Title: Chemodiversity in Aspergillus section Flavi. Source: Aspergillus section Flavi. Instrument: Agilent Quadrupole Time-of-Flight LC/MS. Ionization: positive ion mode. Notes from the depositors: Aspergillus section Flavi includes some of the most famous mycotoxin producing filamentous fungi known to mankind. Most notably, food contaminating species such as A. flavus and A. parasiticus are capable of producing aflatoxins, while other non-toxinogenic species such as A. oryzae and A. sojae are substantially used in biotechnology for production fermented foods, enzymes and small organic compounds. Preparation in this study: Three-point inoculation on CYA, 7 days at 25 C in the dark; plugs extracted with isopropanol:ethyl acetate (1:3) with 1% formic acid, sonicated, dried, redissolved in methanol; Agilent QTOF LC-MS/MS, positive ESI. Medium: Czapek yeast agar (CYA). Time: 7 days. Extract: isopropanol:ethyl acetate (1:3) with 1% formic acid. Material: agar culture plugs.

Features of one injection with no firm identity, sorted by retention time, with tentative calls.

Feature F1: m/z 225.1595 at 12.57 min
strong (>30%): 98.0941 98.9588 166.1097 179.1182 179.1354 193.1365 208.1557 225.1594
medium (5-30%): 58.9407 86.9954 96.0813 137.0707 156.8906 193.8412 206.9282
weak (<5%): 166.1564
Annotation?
Composition C12H21N2O2+; not identified further. A better scan would help confirm this. Much of the strong signal is not assigned to this ion.

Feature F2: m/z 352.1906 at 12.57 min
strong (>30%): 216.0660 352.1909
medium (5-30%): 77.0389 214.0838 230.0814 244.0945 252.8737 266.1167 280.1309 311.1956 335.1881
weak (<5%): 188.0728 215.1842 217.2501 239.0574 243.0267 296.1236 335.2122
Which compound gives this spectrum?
Tentative composition C22H26NO3+.
Peak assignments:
352.1909 C22H26NO3+ (precursor)
266.1167 C17H16NO2+ (loss of C5H10O)
230.0814 C13H12NO3+
216.0660 C12H10NO3+
77.0389 C6H5+

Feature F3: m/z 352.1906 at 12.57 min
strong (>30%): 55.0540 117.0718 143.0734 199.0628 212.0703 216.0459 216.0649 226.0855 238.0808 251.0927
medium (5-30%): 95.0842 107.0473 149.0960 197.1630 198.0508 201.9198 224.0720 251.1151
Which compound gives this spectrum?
Tentative composition C22H26NO3+.
Peak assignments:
251.0927 C16H13NO2+•
226.0855 C14H12NO2+
216.0649 C12H10NO3+
212.0703 C13H10NO2+
199.0628 C12H9NO2+•
149.0960 C10H13O+
143.0734 C10H9N+•
55.0540 C4H7+

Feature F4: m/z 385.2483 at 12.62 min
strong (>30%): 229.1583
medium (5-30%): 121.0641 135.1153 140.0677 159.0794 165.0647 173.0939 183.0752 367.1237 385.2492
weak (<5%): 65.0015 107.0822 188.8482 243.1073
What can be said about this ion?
Tentative composition C23H33N2O3+. A better scan would help confirm this.
Peak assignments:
385.2492 C23H33N2O3+ (precursor)
229.1583 C16H21O+
183.0752 C8H11N2O3+
165.0647 C8H9N2O2+
159.0794 C11H11O+
121.0641 C8H9O+
107.0822 C3H11N2O2+

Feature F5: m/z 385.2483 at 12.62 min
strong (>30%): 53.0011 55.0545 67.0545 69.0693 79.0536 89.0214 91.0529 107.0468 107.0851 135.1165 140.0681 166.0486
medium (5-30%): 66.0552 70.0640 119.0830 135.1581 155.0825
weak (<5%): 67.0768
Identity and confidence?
Tentative composition C23H33N2O3+.
Peak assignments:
166.0486 C8H8NO3+
135.1165 C10H15+
107.0851 C8H11+
79.0536 C6H7+
70.0640 C4H8N+
69.0693 C5H9+
67.0545 C5H7+
55.0545 C4H7+

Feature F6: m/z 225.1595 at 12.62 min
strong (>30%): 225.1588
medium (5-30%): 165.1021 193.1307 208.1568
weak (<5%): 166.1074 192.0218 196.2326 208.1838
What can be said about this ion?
C12H21N2O2+; most likely C12H20N2O2 as [M+H]+. No structure assigned.
Peak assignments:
225.1588 C12H21N2O2+ (precursor)
208.1568 C12H20N2O+•
165.1021 C9H13N2O+ (loss of C3H8O)
Candidates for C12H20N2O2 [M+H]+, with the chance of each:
Neoaspergillic acid, CC(C)Cc1ncc(CC(C)C)[n+]([O-])c1O: 20%
Aspergillic acid, CCC(C)c1cnc(CC(C)C)c(=O)n1O: 12%
[O-][NH+]1C2=C(CCCC2)[NH+]([O-])C2CCCCC21: 5%
3,6-bis(2-methylpropyl)-4-oxido-1H-pyrazin-4-ium-2-one, CC(C)Cc1c[n+]([O-])c(CC(C)C)c(=O)[nH]1: 3%
something else: 60%

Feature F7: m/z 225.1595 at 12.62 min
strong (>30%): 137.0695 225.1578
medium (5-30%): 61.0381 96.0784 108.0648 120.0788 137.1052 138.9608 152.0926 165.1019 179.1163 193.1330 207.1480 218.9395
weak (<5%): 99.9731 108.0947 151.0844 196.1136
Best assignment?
Losses from the precursor: H2O to 207.1480, CH4O to 193.1330. By mass alone: 165.1019 C9H13N2O+, 152.0926 C6H10N5+.

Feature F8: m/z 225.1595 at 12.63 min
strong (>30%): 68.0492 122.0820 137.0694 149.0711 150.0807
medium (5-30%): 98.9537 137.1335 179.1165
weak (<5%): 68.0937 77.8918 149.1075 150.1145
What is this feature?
Tentative composition C12H21N2O2+. Much of the strong signal is not assigned to this ion.

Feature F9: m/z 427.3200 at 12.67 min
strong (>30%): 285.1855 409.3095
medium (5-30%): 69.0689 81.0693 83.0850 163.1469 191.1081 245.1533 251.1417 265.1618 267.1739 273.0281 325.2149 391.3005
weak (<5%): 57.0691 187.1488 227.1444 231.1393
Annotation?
C28H43O3+; most likely C28H42O3 as [M+H]+. No structure assigned.
Peak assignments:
409.3095 C28H41O2+ (loss of H2O)
325.2149 C22H29O2+
285.1855 C19H25O2+
267.1739 C19H23O+
245.1533 C16H21O2+
163.1469 C12H19+
83.0850 C6H11+
81.0693 C6H9+
69.0689 C5H9+
57.0691 C4H9+
Candidates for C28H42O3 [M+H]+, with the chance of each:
3beta,14beta-dihydroxyergosta-5,8,22-trien-7-one, CC(C)C(C)C=CC(C)C1CCC2(O)C3=C(CCC12C)C1(C)CCC(O)CC1=CC3=O: 6%
CC(C)C(C)C=CC(C)C1CC(O)C2C3=C(CCC12C)C1(C)CCC(O)CC1=CC3=O (in silico): 5%
CC(C)C(C)C=CC(C)C1(O)CCC2C3=C(CCC21C)C1(C)CCC(O)CC1=CC3=O (in silico): 3%
something else: 86%

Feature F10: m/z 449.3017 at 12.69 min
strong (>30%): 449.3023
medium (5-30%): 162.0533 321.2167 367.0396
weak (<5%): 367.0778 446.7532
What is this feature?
Tentative composition C28H42NaO3+. This ion alone may not settle the call.

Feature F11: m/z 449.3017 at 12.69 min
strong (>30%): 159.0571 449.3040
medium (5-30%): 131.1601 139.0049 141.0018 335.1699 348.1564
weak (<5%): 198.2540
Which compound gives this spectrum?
Composition C28H42NaO3+; not identified further. This ion alone may not settle the call. Much of the strong signal is not assigned to this ion.

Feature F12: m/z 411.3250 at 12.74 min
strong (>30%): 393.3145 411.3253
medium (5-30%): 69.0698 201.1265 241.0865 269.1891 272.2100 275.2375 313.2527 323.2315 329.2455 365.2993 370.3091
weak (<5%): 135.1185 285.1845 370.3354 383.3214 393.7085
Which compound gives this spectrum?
Tentative composition C28H43O2+.
Peak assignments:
411.3253 C28H43O2+ (precursor)
393.3145 C28H41O+ (loss of H2O)
313.2527 C22H33O+ (loss of C6H10O)
285.1845 C19H25O2+
275.2375 C19H31O+
269.1891 C19H25O+
201.1265 C14H17O+
69.0698 C5H9+

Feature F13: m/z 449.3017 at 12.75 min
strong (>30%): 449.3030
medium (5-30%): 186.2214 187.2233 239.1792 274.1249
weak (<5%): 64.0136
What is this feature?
Tentative composition C28H42NaO3+. This ion alone may not settle the call.

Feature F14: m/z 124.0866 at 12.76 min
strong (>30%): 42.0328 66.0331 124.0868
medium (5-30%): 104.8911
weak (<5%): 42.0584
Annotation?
Tentative composition C6H10N3+.
Peak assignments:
124.0868 C6H10N3+ (precursor)
66.0331 C4H4N+ (loss of C2H6N2)
42.0328 C2H4N+ (loss of C4H6N2)
Candidates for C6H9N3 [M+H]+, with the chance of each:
2-amino-4,6-dimethylpyrimidine, Cc1cc(C)nc(N)n1: 37%
something else: 63%

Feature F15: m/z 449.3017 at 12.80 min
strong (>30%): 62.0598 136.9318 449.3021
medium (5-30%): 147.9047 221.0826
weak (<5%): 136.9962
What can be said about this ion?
Tentative composition C28H42NaO3+. This ion alone may not settle the call. Much of the strong signal is not assigned to this ion.

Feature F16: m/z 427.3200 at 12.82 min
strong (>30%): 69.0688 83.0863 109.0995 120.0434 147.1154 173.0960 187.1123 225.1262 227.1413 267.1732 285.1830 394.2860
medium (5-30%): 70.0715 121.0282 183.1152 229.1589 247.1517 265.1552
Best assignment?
Tentative composition C28H43O3+.
Peak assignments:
394.2860 C27H38O2+•
267.1732 C19H23O+
229.1589 C16H21O+
225.1262 C16H17O+
187.1123 C13H15O+
173.0960 C12H13O+
121.0282 C7H5O2+
83.0863 C6H11+
69.0688 C5H9+

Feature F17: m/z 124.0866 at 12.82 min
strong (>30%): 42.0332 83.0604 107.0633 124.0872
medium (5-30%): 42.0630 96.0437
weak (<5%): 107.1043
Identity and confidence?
Composition C6H10N3+; not identified further. A better scan would help confirm this.
Peak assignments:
124.0872 C6H10N3+ (precursor)
83.0604 C4H7N2+ (loss of C2H3N)
42.0332 C2H4N+ (loss of C4H6N2)

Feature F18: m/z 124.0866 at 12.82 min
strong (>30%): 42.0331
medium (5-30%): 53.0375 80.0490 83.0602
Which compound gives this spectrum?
C6H10N3+; most likely C6H9N3 as [M+H]+. No structure assigned.
Peak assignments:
83.0602 C4H7N2+ (loss of C2H3N)
80.0490 C5H6N+ (loss of CH4N2)
53.0375 C4H5+ (loss of C2H5N3)
42.0331 C2H4N+ (loss of C4H6N2)
Candidates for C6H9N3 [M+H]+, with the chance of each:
2,4,6-trimethyl-1,3,5-triazine, Cc1nc(C)nc(C)n1: 23%
something else: 77%

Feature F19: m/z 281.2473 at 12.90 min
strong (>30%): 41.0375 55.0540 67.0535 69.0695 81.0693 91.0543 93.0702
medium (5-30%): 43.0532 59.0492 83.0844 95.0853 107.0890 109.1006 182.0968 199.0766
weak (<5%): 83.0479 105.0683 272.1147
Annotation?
A weak lead: FA 18:2, C18H32O2, [M+H]+.
Peak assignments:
109.1006 C8H13+
95.0853 C7H11+
93.0702 C7H9+
91.0543 C7H7+
81.0693 C6H9+
69.0695 C5H9+
67.0535 C5H7+
59.0492 C3H7O+
55.0540 C4H7+
43.0532 C3H7+
41.0375 C3H5+

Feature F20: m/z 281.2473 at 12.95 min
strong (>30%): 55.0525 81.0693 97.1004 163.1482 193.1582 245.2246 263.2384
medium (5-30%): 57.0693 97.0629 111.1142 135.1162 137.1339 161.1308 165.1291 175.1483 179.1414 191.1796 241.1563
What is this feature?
Composition C18H33O2+; not identified further.

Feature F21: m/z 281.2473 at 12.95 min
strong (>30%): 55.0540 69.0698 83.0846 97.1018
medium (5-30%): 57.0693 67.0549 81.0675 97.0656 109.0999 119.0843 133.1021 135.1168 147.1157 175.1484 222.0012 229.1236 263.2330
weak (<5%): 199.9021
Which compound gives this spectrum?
C18H33O2+; most likely C18H32O2 as [M+H]+. No structure assigned.
Peak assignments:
147.1157 C11H15+
135.1168 C10H15+
119.0843 C9H11+
97.1018 C7H13+
83.0846 C6H11+
69.0698 C5H9+
67.0549 C5H7+
57.0693 C4H9+
55.0540 C4H7+

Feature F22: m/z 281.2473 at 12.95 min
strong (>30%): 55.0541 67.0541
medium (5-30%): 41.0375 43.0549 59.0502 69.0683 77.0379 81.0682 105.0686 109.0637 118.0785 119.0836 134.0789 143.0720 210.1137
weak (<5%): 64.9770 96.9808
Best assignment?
A weak lead: FA 18:2, C18H32O2, [M+H]+.
Peak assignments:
109.0637 C7H9O+
77.0379 C6H5+
67.0541 C5H7+
55.0541 C4H7+
43.0549 C3H7+
41.0375 C3H5+

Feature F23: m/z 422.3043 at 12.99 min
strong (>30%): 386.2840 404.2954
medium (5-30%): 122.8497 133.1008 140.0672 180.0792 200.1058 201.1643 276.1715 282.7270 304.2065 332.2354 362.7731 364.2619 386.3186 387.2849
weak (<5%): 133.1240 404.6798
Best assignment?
Tentative composition C28H40NO2+.
Peak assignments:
404.2954 C28H38NO+ (loss of H2O)
386.2840 C28H36N+ (loss of 2 H2O)
364.2619 C25H34NO+ (loss of C3H6O)
332.2354 C24H30N+ (loss of C4H10O2)
304.2065 C22H26N+
201.1643 C15H21+
200.1058 C13H14NO+
133.1008 C10H13+

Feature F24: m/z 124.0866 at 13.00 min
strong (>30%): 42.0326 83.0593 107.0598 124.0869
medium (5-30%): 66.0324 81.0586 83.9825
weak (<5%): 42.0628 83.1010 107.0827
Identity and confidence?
Composition C6H10N3+; not identified further. A better scan would help confirm this.

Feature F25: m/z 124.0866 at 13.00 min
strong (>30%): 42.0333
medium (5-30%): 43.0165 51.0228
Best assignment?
C6H10N3+; most likely C6H9N3 as [M+H]+. No structure assigned.
Peak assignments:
51.0228 C4H3+ (loss of C2H7N3)
42.0333 C2H4N+ (loss of C4H6N2)
Candidates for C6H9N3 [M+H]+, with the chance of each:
benzene-1,3,5-triamine, Nc1cc(N)cc(N)c1: 28%
3,3'-Iminobispropanenitrile, N#CCCNCCC#N: 5%
2-amino-4,6-dimethylpyrimidine, Cc1cc(C)nc(N)n1: 4%
something else: 63%
